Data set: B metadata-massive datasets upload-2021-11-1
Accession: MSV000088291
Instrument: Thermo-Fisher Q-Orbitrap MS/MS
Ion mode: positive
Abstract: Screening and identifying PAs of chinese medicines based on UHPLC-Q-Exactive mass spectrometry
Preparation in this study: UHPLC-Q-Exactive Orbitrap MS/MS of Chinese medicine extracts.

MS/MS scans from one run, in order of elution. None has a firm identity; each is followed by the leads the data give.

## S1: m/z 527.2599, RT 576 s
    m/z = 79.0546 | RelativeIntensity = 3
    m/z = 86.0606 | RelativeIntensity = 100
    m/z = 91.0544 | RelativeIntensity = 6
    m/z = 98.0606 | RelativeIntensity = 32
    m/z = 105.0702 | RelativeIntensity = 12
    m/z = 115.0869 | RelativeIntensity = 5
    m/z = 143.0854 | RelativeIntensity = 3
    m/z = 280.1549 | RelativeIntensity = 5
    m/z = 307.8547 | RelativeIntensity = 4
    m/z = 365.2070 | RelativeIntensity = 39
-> Losses from the precursor: C6H10O5 to 365.2070. Candidate ion formulas, none certain: C25H39N2O10+ 0.72. If C25H39N2O10+: fragment formulas: 365.2070 C19H29N2O5+, 280.1549 C15H22NO4+, 115.0869 C5H11N2O+, 105.0702 C8H9+, 98.0606 C5H8NO+, 91.0544 C7H7+, 86.0606 C4H8NO+.

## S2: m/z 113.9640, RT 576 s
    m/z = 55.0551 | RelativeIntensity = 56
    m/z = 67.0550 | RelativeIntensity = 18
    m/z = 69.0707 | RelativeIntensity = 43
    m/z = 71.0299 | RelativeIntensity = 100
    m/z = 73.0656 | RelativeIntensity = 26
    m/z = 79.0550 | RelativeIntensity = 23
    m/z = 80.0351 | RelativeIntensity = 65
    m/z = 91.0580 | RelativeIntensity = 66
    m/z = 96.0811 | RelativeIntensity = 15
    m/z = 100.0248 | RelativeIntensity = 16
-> Unknown.

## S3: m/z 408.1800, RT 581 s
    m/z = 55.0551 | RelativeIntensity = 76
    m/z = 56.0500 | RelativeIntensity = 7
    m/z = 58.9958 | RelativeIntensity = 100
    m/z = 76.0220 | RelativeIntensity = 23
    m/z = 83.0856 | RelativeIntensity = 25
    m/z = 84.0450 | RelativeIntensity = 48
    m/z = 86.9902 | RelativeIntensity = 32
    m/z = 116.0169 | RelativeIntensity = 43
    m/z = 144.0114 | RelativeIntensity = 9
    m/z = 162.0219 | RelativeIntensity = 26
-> Ion C16H30N3O7S+, likely [M+H]+ of C16H29N3O7S; structure open. Confidence 0.83.
Peak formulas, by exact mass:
  55.0551 C4H7+
  56.0500 C3H6N+
  58.9958 C2H3S+
  76.0220 C2H6NS+
  83.0856 C6H11+
  84.0450 C4H6NO+
  86.9902 C3H3OS+
  116.0169 C4H6NOS+
  144.0114 C5H6NO2S+
  162.0219 C5H8NO3S+
Candidates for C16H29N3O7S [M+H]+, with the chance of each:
  CCCC(CCO)SCC(NC(=O)CCC(N)C(=O)O)C(=O)NCC(=O)O (15%)
  not listed (85%)

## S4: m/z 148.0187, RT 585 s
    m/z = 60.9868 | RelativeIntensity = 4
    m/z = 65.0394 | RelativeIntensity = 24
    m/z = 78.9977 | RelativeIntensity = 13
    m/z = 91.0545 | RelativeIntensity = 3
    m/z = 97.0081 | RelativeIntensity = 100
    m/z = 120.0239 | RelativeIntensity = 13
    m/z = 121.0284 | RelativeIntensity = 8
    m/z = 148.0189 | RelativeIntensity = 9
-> Losses from the precursor: CO to 120.0239.

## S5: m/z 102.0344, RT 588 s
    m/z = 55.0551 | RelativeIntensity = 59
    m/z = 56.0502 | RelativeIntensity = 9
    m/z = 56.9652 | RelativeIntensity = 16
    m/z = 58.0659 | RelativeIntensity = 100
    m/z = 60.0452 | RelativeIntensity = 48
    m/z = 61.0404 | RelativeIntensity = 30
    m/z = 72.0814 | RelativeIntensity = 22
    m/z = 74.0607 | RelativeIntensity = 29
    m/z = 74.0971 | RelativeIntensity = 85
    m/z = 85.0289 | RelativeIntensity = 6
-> Unknown.

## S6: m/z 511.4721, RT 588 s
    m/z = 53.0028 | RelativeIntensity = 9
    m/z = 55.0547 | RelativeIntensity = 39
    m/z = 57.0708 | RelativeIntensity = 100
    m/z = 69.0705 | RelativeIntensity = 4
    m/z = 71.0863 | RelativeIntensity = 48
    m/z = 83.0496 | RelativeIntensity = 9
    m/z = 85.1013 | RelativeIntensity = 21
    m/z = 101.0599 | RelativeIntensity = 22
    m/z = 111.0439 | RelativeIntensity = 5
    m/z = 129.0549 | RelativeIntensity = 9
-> Tentative composition C32H63O4+. Class: Fatty Acyls. Confidence 0.75.
Peak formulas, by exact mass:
  53.0028 C3HO+
  55.0547 C4H7+
  57.0708 C4H9+
  71.0863 C5H11+
  83.0496 C5H7O+
  85.1013 C6H13+
  101.0599 C5H9O2+
  111.0439 C6H7O2+
  129.0549 C6H9O3+

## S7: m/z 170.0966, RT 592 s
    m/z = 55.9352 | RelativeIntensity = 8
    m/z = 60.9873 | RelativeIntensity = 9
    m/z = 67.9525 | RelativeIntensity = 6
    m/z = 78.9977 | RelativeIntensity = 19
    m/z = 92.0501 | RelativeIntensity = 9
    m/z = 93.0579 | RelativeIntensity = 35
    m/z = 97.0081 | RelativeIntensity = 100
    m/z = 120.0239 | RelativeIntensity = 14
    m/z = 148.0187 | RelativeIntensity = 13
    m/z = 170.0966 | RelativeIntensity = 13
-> Composition C12H12N+; not identified further.

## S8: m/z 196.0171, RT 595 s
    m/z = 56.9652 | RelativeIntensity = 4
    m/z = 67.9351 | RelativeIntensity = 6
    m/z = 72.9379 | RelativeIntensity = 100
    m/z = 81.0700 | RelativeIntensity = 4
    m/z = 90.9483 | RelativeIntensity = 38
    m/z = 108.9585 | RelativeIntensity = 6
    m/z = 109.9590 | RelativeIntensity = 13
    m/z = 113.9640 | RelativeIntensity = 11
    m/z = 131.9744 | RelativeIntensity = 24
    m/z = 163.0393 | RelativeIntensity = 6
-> Reads as inorganic or metal-containing ion. Confidence 0.80.

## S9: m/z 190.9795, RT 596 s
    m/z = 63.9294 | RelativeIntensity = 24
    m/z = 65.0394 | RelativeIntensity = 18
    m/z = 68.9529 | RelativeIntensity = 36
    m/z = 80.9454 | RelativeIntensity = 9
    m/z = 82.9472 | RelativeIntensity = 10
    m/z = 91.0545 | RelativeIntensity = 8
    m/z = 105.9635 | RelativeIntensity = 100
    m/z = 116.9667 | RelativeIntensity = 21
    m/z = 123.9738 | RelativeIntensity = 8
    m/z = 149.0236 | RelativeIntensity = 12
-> Reads as calcium adduct ion (CaC3H7N2O3S+). Confidence 0.53.

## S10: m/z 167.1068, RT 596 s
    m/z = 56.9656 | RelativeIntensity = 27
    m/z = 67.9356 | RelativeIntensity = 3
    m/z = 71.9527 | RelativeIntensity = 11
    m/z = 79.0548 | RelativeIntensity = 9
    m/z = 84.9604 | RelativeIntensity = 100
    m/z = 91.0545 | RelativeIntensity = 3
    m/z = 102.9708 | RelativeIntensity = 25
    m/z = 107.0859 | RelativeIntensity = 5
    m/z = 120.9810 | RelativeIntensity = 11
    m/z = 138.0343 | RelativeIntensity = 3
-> Tentative composition C10H15O2+. This ion alone may not settle the call. Some main peaks are unassigned, so the spectrum may be mixed.

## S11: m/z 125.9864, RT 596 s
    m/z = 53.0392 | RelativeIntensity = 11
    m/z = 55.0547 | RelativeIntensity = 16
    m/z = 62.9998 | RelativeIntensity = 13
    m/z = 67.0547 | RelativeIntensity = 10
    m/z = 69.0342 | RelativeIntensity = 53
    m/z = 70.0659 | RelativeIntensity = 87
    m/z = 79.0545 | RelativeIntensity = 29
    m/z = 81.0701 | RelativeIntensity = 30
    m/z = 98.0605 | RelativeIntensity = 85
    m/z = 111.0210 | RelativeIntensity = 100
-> Not annotated.

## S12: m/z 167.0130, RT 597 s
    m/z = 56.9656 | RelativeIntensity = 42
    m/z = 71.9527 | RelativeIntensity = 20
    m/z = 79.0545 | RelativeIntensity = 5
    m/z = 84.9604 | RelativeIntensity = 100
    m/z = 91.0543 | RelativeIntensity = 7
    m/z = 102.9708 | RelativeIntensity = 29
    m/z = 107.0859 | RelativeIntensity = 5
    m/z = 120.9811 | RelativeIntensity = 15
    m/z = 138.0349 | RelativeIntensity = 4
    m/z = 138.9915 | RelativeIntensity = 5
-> Reads as calcium adduct ion (CaC5H7N2O2+). Confidence 0.75.

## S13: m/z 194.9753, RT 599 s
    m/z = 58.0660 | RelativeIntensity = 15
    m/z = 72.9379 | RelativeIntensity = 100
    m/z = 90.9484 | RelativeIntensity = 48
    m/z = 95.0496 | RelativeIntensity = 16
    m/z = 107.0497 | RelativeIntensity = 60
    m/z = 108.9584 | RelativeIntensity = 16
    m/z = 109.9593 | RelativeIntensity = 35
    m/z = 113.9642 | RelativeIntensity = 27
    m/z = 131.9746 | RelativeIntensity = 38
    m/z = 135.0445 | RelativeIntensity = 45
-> Unassigned.

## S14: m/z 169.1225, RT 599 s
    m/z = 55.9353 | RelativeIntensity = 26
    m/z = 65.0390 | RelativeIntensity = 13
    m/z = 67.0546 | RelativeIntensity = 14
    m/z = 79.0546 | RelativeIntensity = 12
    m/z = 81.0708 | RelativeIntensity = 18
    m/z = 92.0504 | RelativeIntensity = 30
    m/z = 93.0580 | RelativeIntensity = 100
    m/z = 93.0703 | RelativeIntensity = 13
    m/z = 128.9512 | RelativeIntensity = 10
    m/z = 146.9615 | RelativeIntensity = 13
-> Ion C10H17O2+, likely [M+H]+ of C10H16O2; structure open. Some main peaks are unassigned, so the spectrum may be mixed.

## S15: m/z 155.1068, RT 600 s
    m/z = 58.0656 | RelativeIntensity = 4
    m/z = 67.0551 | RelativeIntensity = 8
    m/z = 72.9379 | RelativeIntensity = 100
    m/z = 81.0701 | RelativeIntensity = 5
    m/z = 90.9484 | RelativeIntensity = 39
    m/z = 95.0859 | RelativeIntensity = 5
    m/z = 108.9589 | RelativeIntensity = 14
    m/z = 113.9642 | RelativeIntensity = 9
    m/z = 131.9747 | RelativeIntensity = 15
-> Ion C9H15O2+, likely [M+H]+ of C9H14O2; structure open. Some main peaks are unassigned, so the spectrum may be mixed.
